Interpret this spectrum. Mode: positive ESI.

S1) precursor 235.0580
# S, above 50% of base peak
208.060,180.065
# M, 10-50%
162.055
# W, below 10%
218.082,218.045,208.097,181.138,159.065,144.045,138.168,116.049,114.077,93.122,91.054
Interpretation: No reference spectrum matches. No confident formula. Fragments with one fitting formula: 116.049 C8H6N+, 91.054 C7H7+. Observed at 52 s.

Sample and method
Species: Homo sapiens
MS platform: Q Exactive
Sample metadata: time: 12:00 h; extract: 80% methanol; material: saliva
Data set: SEED - Saliva Dataset
Tags: saliva, human, SEED
MassIVE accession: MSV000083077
